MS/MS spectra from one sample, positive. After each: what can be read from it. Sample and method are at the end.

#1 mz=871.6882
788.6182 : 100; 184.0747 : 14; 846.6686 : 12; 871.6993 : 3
Best ion formula, uncertain: C49H96N2O8P+. Retention time: 7.2 min.
Peak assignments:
- 788.6182 C44H87NO8P+ (C5H9N lost)
- 871.6993 precursor

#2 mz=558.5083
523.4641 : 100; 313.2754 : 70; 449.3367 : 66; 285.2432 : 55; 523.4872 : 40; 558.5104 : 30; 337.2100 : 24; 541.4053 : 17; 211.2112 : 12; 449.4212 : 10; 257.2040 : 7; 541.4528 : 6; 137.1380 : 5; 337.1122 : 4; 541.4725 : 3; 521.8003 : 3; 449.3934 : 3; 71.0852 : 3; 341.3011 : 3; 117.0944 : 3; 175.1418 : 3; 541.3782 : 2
Ion C33H68NO5+, likely [M+NH4]+ of C33H64O5; structure open. Retention time: 7.3 min.

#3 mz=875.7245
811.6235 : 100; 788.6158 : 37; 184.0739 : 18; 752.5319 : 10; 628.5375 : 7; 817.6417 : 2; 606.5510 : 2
Best ion formula, uncertain: C49H100N2O8P+. This scan alone may not settle the call. Some main peaks are unassigned, so the spectrum may be mixed. Retention time: 7.3 min.

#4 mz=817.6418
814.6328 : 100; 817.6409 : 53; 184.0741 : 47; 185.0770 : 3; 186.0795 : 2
Best ion formula, uncertain: C45H90N2O8P+. Some main peaks are unassigned, so the spectrum may be mixed. Retention time: 7.3 min.

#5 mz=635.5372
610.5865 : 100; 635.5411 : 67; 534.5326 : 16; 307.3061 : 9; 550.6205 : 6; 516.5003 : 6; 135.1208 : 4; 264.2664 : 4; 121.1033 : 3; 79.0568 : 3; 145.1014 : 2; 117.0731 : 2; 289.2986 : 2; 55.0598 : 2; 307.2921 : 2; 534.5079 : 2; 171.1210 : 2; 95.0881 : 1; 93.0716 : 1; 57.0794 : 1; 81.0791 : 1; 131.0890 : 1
Reads as inorganic or metal-containing ion. Confidence 0.80. Retention time: 7.1 min.

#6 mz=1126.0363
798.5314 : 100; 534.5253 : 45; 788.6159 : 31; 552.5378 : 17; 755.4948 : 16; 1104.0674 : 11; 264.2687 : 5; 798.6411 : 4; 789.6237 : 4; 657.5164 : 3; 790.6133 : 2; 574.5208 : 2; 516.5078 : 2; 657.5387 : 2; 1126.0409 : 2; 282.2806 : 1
Best ion formula, uncertain: C70H138N2NaO6+. Another ion of the same compound would help confirm this. Some main peaks are unassigned, so the spectrum may be mixed. Retention time: 7.1 min.

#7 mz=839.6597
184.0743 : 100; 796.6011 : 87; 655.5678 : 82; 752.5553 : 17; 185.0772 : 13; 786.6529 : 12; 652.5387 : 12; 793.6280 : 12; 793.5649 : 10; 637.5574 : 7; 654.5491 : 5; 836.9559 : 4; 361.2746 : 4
Tentatively the lipid PC O-40:5 (C48H88NO7P, [M+NH4]+). Confidence 0.51. Retention time: 7.2 min.
Peak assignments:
- 184.0743 C5H15NO4P+
- 654.5491 C35H77NO7P+
- 752.5553 C43H79NO7P+ (C5H13N lost)
- 793.6280 C46H86N2O6P+ (C2H6O lost)

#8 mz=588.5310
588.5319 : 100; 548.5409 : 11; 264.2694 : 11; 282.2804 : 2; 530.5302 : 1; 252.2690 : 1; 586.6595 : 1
Ion C36H71NNaO3+, likely [M+Na]+ of C36H71NO3; structure open. Confidence 0.86. Retention time: 7.4 min.
Peak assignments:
- 252.2690 C17H34N+
- 264.2694 C18H34N+
- 282.2804 C18H36NO+
- 588.5319 precursor

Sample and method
Species: Mus musculus
Material: retinal tissue
Sex: male
Method: QTOF positive mode
Time: 1 year old
Data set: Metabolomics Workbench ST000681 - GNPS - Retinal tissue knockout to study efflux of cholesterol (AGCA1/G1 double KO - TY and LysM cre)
